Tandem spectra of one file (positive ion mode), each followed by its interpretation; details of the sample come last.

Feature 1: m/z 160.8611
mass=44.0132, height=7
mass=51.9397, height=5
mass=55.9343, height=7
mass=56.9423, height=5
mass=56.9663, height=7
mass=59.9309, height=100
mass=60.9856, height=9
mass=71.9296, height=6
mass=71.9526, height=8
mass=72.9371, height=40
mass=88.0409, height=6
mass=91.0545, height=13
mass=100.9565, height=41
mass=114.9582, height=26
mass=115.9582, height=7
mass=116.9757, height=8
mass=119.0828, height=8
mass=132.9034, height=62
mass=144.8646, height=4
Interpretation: Likely inorganic or metal-containing ion.

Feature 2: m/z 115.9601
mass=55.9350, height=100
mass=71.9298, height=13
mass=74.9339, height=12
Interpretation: Likely inorganic or metal-containing ion.

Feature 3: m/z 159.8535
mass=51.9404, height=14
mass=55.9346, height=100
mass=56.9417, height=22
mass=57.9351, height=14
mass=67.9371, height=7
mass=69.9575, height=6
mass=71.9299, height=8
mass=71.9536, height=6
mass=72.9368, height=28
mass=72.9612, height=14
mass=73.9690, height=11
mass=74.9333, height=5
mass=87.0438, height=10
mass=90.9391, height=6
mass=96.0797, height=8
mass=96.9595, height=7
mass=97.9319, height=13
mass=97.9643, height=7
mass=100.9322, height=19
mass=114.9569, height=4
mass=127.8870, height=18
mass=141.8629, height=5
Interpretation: Likely inorganic or metal-containing ion.

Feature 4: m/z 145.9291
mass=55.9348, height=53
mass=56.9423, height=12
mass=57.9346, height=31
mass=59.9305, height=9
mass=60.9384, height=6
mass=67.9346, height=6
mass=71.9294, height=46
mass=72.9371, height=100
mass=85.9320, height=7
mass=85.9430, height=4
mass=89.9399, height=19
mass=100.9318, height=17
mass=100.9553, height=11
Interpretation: Likely inorganic or metal-containing ion.

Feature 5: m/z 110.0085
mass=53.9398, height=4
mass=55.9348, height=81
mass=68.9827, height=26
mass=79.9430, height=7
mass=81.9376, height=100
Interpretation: Likely inorganic or metal-containing ion.

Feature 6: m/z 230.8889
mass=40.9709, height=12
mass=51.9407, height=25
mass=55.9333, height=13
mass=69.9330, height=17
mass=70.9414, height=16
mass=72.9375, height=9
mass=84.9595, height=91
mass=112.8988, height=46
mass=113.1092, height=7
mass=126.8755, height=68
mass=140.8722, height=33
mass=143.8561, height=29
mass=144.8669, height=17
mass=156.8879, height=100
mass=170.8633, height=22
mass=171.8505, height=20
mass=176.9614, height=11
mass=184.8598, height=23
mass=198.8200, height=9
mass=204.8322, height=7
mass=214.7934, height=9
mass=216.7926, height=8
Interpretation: Likely inorganic or metal-containing ion.

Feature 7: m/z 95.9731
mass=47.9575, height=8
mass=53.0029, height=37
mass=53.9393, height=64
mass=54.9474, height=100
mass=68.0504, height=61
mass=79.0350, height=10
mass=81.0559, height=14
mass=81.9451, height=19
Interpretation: Likely inorganic or metal-containing ion.

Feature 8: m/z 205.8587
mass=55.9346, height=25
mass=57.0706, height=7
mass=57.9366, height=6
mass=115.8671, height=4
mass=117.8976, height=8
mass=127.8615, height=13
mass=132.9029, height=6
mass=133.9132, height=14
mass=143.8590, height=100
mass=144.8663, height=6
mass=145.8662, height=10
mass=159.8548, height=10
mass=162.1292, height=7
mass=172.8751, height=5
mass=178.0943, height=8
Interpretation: Likely inorganic or metal-containing ion.

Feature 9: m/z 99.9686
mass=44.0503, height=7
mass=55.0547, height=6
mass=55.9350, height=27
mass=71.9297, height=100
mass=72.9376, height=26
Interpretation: Likely inorganic or metal-containing ion.

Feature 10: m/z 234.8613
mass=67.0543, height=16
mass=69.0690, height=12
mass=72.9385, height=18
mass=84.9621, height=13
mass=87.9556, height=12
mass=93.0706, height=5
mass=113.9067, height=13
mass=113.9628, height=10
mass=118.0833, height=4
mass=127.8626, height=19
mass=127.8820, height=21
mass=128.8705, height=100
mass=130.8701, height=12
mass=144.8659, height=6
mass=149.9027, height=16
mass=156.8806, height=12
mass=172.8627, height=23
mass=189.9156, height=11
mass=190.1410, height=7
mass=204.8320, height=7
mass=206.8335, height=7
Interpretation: Likely inorganic or metal-containing ion.

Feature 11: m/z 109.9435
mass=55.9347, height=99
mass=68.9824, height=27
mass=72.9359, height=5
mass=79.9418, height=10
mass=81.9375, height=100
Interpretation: Likely inorganic or metal-containing ion.

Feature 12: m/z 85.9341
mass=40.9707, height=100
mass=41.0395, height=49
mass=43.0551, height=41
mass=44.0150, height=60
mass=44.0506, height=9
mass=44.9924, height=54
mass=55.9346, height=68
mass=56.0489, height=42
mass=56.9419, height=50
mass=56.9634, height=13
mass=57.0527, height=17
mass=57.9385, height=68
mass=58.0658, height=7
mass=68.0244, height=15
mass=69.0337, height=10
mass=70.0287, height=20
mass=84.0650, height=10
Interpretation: Neutral losses: CO to 57.9385.

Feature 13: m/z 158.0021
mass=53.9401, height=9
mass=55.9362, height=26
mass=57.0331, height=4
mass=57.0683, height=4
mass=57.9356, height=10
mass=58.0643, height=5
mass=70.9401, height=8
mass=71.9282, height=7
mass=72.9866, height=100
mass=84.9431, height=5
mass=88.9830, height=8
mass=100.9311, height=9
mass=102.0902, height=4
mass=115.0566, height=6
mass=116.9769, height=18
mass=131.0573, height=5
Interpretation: Likely inorganic or metal-containing ion.

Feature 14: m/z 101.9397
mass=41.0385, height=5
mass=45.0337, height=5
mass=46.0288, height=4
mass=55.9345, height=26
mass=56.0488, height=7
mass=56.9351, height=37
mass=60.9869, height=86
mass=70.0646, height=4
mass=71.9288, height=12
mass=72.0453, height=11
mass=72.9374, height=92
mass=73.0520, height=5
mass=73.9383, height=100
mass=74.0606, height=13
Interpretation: Likely inorganic or metal-containing ion.

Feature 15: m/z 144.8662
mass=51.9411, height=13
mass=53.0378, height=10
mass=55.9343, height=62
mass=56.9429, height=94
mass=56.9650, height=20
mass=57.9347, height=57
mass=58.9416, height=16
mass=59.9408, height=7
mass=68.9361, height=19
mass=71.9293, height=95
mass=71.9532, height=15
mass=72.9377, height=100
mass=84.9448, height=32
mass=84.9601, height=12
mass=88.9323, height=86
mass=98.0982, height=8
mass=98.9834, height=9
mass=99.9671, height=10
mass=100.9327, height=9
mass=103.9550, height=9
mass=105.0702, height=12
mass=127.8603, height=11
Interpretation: Likely inorganic or metal-containing ion.

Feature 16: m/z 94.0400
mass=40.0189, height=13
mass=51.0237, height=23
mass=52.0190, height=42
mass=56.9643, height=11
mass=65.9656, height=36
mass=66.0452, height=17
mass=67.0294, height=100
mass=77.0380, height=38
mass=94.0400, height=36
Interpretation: Best ion formula, uncertain: C4H4N3+. The call may need more than this one scan.
Peak assignments: m/z 40.0189 C2H2N+ (C2H2N2 lost); m/z 52.0190 C3H2N+ (CH2N2 lost); m/z 67.0294 C3H3N2+ (HCN lost); m/z 94.0400 C4H4N3+ (precursor)

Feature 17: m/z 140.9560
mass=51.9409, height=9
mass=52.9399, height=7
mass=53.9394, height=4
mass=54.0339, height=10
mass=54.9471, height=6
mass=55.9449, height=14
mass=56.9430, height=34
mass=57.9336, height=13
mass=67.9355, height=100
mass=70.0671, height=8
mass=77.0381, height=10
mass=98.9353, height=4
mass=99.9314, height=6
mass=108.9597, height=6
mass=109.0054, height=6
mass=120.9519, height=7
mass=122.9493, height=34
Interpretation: Likely inorganic or metal-containing ion.

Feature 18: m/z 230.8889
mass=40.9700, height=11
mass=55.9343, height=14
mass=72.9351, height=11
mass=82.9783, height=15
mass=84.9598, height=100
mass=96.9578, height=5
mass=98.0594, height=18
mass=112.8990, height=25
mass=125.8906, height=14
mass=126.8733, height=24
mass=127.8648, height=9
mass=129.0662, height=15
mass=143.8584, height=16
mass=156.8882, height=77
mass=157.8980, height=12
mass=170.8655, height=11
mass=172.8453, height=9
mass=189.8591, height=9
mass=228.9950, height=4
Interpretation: Likely inorganic or metal-containing ion.

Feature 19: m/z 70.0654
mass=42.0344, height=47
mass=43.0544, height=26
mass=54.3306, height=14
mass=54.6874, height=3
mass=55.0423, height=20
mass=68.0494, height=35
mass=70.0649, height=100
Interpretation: Likely formula C4H7N ([M+H]+, ion C4H8N+).
Peak assignments: m/z 42.0344 C2H4N+ (C2H4 lost); m/z 43.0544 C3H7+ (HCN lost); m/z 70.0649 C4H8N+ (precursor)

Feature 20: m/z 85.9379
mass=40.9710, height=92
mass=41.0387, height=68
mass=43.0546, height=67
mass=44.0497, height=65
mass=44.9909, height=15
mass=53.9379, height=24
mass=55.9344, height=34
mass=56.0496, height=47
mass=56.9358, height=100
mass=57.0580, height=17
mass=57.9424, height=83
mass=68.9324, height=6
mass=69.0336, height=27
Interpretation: Neutral losses: CO to 57.9424.

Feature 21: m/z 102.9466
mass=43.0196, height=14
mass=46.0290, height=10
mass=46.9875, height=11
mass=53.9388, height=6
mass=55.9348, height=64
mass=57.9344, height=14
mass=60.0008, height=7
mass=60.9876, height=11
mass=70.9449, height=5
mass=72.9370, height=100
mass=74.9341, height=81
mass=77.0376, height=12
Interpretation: Likely inorganic or metal-containing ion.

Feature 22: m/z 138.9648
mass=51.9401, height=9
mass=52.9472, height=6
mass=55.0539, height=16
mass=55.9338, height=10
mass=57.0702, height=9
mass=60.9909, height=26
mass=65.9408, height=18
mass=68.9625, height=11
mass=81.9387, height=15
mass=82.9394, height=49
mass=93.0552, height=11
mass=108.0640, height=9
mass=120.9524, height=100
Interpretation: Likely inorganic or metal-containing ion.

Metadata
Source: Homo sapiens
Acquired on: 6545 Q-TOF LC/MS
Title: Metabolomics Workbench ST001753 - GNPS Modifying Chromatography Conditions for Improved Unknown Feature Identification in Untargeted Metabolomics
